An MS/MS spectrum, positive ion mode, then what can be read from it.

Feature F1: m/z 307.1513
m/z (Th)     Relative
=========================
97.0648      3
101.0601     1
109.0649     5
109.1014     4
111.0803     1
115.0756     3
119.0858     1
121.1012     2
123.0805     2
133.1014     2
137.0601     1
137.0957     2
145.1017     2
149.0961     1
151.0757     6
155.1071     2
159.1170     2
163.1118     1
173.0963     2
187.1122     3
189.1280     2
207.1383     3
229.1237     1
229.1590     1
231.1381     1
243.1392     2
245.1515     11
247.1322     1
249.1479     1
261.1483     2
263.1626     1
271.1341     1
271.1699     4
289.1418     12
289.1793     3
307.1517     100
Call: Ion C15H24NaO5+, likely [M+Na]+ of C15H24O5; structure open. Observed at 6.7 min.
Structure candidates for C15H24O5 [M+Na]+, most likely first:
  Dihydroartemisinin, CC1CCC2C(C)C(O)OC3OC4(C)CCC1C32OO4, p=0.10
  CC1CCC2C(C)C(O)OC3OCC4(C)CC1C32OO4, p=0.07
  CC(C=O)C1CCC(C)C2CCC3(C)OOC12C(O)O3, p=0.04
  none of these, p=0.79

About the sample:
Source: Pseudo-nitzschia subpacifica
Acquired on: Q-Exactive
Preparation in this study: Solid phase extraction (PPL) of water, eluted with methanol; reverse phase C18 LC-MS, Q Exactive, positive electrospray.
Run details: material: culture dissolved organic matter; extract: filtered (DOM)
Data set: Pseudonitzschia Metabolomes
